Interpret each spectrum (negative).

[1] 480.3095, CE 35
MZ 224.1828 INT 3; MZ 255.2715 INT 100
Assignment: Ion formula probably C23H47NO7P-. A better scan would help confirm this. It comes off at 5210 s.

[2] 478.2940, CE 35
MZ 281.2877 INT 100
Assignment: Ion formula probably C23H45NO7P-. A better scan would help confirm this. It comes off at 5144 s.

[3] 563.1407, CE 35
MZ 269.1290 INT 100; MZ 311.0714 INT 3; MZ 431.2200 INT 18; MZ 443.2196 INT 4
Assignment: Composition C26H27O14-; not identified further. A better scan would help confirm this. Some main peaks are unassigned, so the spectrum may be mixed. It comes off at 5122 s.

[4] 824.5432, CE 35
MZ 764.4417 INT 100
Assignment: Ion formula probably C45H79NO10P-. A better scan would help confirm this. Some main peaks are unassigned, so the spectrum may be mixed. It comes off at 5164 s.

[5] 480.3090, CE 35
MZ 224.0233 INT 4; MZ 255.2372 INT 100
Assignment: Ion formula probably C23H47NO7P-. Some main peaks are unassigned, so the spectrum may be mixed. It comes off at 5248 s.

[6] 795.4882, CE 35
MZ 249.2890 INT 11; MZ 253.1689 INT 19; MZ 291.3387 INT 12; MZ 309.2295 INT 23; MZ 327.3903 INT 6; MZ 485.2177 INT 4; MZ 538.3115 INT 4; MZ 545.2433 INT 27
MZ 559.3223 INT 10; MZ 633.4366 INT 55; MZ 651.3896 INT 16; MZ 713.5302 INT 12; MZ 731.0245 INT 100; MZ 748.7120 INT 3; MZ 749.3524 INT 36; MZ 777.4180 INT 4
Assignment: Ion formula probably C43H71O13-. Some main peaks are unassigned, so the spectrum may be mixed. It comes off at 5129 s.

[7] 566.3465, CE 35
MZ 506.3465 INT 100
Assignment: Ion formula probably C27H53NO9P-. A better scan would help confirm this. It comes off at 5267 s.

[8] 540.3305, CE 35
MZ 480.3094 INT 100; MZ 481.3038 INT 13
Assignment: Ion formula probably C25H51NO9P-. Estimated probability 0.70. It comes off at 5205 s.
Assigned peaks: 480.3094 C23H47NO7P- (C2H4O2 lost)

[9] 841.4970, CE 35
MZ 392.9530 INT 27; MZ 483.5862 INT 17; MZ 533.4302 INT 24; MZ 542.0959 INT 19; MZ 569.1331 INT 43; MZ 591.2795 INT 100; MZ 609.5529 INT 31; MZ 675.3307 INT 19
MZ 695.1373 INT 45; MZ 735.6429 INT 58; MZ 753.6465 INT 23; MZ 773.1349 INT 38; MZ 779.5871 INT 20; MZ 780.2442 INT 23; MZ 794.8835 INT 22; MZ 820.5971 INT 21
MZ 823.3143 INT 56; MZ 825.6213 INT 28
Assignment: Ion formula probably C44H73O15-. Another ion of the same compound would help confirm this. Some main peaks are unassigned, so the spectrum may be mixed. It comes off at 5154 s.

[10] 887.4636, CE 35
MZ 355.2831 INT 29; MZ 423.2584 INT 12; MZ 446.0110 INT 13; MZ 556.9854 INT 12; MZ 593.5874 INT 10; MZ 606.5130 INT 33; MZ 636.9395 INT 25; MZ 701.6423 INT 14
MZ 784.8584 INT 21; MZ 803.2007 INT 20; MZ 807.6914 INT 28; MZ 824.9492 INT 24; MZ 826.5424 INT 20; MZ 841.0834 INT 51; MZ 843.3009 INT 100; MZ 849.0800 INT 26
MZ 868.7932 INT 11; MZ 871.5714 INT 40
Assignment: Ion formula probably C44H71O18-. Some main peaks are unassigned, so the spectrum may be mixed. It comes off at 5120 s.

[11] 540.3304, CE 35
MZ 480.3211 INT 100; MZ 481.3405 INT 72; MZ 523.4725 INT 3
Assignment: Ion formula probably C25H51NO9P-. Estimated probability 0.89. It comes off at 5200 s.

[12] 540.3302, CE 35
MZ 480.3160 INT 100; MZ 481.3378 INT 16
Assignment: Ion formula probably C25H51NO9P-. It comes off at 5243 s.

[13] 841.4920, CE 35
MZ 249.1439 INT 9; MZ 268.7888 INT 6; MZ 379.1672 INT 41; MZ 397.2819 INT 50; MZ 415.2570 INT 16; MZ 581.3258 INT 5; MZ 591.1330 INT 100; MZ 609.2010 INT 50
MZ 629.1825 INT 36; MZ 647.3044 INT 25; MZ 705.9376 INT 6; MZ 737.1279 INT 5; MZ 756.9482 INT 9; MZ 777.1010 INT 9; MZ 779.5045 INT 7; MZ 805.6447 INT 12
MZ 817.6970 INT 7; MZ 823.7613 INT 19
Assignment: Ion formula probably C44H73O15-. Another ion of the same compound would help confirm this. Some main peaks are unassigned, so the spectrum may be mixed. It comes off at 5125 s.

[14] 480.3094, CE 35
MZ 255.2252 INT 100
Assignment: Ion formula probably C23H47NO7P-. A better scan would help confirm this. Estimated probability 0.71. It comes off at 5244 s.
Structure candidates for C23H48NO7P [M-H]-, most likely first: CCCCCCCCCCCCCCCC(=O)OCC(O)COP(=O)(O)OCCN(C)C: 0.11; CCCCCCCCCCCCCCCC(=O)OC(COCC)COP(=O)(O)OCCN: 0.04; something else: 0.85

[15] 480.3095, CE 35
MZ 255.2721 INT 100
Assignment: Ion formula probably C23H47NO7P-. Some main peaks are unassigned, so the spectrum may be mixed. It comes off at 5215 s.

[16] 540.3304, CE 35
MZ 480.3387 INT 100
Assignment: Composition C25H51NO9P-; not identified further. A better scan would help confirm this. Some main peaks are unassigned, so the spectrum may be mixed. It comes off at 5199 s.

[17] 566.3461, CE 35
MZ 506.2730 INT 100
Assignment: Ion formula probably C27H53NO9P-. A better scan would help confirm this. Some main peaks are unassigned, so the spectrum may be mixed. It comes off at 5262 s.

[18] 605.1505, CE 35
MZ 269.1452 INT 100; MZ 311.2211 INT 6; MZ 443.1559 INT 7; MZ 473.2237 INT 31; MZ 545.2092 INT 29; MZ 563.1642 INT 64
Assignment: Composition C28H29O15-; not identified further. A better scan would help confirm this. Some main peaks are unassigned, so the spectrum may be mixed. It comes off at 5263 s.

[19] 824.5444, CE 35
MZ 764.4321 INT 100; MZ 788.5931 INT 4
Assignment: Ion formula probably C45H79NO10P-. Some main peaks are unassigned, so the spectrum may be mixed. It comes off at 5225 s.

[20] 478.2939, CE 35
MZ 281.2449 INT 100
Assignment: Ion formula probably C23H45NO7P-. A better scan would help confirm this. It comes off at 5169 s.

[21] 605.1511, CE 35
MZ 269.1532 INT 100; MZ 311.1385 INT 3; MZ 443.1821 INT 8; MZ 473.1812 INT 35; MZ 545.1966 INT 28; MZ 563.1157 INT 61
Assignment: Ion formula probably C28H29O15-. A better scan would help confirm this. It comes off at 5179 s.

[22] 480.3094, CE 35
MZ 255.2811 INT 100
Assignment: Ion formula probably C23H47NO7P-. A better scan would help confirm this. Some main peaks are unassigned, so the spectrum may be mixed. It comes off at 5239 s.

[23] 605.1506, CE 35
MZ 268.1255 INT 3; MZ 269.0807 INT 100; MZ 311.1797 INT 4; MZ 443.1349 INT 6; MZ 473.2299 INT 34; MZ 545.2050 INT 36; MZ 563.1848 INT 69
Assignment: Ion formula probably C28H29O15-. Some main peaks are unassigned, so the spectrum may be mixed. It comes off at 5120 s.

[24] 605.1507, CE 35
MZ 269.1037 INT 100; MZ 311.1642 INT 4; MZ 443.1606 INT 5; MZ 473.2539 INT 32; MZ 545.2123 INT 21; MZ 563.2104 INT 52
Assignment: Ion formula probably C28H29O15-. A better scan would help confirm this. Some main peaks are unassigned, so the spectrum may be mixed. It comes off at 5288 s.

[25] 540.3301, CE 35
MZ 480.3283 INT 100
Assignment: Ion formula probably C25H51NO9P-. It comes off at 5262 s.

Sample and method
Listed for the study as a whole: Petroselinum crispum, blank sample
Instrument: LTQ-FT (Thermo Fisher Scientific)
This injection: organism: Petroselinum crispum; treatment: greenhouse grown; cultivar: Paramount; tissue: shoot
Dataset: LC-MS analysis of parsley
Repository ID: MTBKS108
